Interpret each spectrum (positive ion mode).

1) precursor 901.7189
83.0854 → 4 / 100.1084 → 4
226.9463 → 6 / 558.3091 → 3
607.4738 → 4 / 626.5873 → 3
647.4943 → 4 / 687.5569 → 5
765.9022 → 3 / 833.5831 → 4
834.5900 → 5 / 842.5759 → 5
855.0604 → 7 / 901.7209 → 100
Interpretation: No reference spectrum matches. No formula scored well. Small ions: 83.0854 C6H11+. Eluted at 1022 s.

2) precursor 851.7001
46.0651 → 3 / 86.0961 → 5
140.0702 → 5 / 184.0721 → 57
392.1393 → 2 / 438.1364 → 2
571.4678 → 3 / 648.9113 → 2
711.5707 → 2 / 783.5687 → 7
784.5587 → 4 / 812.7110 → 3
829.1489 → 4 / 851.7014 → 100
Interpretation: Probably SM 45:4;O2, C50H95N2O6P, as [M+H]+. Estimated probability 0.74. Eluted at 1025 s.
Peak assignments: 851.7014 C50H96N2O6P+ precursor; 184.0721 C5H15NO4P+; 140.0702 C7H10NO2+; 86.0961 C5H12N+; 46.0651 C2H8N+

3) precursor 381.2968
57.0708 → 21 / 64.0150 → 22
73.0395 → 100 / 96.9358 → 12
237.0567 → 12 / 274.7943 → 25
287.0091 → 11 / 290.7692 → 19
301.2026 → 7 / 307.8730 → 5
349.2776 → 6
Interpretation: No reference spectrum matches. Formula candidates: C18H41N2O6+, score 0.10. Small ions: 73.0395 C2H5N2O+, 57.0708 C4H9+. Eluted at 1032 s.

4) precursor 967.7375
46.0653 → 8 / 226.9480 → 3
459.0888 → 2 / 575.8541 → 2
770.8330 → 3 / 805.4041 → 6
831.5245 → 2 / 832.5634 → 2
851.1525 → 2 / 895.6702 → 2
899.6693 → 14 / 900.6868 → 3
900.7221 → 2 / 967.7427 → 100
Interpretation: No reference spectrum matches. No formula scored well. Precursor loses C5H8 to 899.6693. Small ions: 46.0653 C2H8N+. Eluted at 1042 s.

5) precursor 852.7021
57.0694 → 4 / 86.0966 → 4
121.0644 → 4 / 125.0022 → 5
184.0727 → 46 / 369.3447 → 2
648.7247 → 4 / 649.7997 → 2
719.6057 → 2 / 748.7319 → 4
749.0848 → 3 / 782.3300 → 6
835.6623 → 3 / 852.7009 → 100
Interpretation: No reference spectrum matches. No formula scored well. Small ions: 86.0966 C5H12N+, 57.0694 C4H9+. Eluted at 1047 s.

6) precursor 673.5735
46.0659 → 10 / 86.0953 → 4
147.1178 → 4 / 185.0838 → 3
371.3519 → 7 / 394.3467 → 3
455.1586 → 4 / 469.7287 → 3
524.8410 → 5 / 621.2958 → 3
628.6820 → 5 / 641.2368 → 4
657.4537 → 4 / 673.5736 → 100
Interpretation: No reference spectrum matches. No formula scored well. Small ions: 147.1178 C11H15+, 86.0953 C5H12N+, 46.0659 C2H8N+. Eluted at 1052 s.

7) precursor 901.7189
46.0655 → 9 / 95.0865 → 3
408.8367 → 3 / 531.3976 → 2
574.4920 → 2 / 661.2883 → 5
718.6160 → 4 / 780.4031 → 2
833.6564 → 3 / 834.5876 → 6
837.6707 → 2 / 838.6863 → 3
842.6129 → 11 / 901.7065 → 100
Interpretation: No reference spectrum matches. No formula scored well. Precursor loses C5H8 to 833.6564. Small ions: 95.0865 C7H11+, 46.0655 C2H8N+. Eluted at 1056 s.

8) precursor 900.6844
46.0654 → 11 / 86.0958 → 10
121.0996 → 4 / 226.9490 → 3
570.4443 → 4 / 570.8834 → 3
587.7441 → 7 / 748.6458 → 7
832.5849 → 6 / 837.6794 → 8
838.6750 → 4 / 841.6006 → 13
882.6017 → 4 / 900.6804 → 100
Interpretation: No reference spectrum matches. No formula scored well. Small ions: 86.0958 C5H12N+, 46.0654 C2H8N+. Eluted at 1058 s.

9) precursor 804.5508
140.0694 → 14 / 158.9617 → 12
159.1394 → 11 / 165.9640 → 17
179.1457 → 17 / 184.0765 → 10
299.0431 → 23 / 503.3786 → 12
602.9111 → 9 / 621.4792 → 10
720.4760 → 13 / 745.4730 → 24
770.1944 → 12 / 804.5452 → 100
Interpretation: Ion formula probably C44H80NNaO8P+. Eluted at 1066 s.

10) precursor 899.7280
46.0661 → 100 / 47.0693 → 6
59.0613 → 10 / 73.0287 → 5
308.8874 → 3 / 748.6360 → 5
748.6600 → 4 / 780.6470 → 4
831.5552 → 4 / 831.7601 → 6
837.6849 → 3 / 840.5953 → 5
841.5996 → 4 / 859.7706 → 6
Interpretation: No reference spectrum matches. No formula scored well. Small ions: 59.0613 C2H7N2+, 46.0661 C2H8N+. Eluted at 1072 s.

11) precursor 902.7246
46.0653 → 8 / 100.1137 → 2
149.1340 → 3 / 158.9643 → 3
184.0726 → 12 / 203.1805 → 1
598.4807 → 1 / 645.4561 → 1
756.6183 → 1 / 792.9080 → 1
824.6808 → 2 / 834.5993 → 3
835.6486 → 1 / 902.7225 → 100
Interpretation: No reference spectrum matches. No formula scored well. Precursor loses C6H6 to 824.6808. Small ions: 46.0653 C2H8N+. Eluted at 1078 s.

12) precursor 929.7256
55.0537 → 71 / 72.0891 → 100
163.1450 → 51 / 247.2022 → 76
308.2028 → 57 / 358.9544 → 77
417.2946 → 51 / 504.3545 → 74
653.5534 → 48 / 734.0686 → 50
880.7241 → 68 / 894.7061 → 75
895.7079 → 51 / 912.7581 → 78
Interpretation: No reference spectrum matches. No formula scored well. Small ions: 55.0537 C4H7+. Eluted at 1086 s.

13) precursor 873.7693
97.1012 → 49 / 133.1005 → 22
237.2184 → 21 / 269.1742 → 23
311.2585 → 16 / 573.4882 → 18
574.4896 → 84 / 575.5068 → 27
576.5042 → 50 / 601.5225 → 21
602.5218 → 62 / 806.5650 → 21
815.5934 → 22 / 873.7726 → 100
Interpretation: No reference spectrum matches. No formula scored well. Small ions: 133.1005 C10H13+, 97.1012 C7H13+. Eluted at 1088 s.

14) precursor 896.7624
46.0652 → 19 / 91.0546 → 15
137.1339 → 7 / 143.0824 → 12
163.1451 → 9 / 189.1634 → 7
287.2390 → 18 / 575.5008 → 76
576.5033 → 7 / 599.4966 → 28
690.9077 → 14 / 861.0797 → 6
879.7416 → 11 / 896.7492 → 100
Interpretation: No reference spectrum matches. No formula scored well. Small ions: 91.0546 C7H7+, 46.0652 C2H8N+. Eluted at 1094 s.

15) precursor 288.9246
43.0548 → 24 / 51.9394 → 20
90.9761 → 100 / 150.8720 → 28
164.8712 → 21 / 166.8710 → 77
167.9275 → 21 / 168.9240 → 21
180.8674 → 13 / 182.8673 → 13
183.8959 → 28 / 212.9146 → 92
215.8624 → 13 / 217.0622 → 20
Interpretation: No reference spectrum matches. No formula scored well. Small ions: 43.0548 C3H7+. Eluted at 1095 s.

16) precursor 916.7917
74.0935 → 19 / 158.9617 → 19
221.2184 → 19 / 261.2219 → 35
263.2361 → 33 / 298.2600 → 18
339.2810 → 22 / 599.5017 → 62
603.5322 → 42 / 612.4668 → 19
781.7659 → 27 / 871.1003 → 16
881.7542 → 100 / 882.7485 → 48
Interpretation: Ion formula probably C57H106NO7+. Estimated probability 0.57. Eluted at 1110 s.
Peak assignments: 882.7485 C56H100NO6+ (CH6O lost); 881.7542 C57H101O6+ (H2O + NH3 lost); 781.7659 C50H101O5+; 603.5322 C39H71O4+; 599.5017 C39H67O4+; 263.2361 C18H31O+; 261.2219 C18H29O+

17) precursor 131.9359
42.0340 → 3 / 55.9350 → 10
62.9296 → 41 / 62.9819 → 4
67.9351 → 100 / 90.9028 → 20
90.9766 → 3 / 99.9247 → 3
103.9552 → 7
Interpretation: Reads as inorganic or metal-containing ion. Estimated probability 0.80. Eluted at 1126 s.

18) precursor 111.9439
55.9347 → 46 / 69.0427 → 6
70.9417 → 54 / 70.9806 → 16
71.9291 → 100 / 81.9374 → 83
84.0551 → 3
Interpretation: Reads as inorganic or metal-containing ion. Estimated probability 0.80. Eluted at 1136 s.

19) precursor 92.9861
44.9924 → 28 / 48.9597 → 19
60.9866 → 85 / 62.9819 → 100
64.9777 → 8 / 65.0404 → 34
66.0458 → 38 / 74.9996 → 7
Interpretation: Reads as inorganic or metal-containing ion. Estimated probability 0.80. Eluted at 1145 s.

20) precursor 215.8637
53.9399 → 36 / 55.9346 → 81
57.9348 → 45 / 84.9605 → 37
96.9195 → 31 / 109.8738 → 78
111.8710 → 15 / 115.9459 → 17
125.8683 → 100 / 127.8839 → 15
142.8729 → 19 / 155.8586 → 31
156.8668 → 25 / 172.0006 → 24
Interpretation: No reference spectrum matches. No formula scored well. Eluted at 1154 s.

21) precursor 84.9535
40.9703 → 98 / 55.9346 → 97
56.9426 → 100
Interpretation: Reads as inorganic or metal-containing ion. Estimated probability 0.80. Eluted at 1244 s.

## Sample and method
Source: Homo sapiens
Acquired on: 6545 Q-TOF LC/MS
Method: reversed-phase LC
Dose: 5 uL injection
Project: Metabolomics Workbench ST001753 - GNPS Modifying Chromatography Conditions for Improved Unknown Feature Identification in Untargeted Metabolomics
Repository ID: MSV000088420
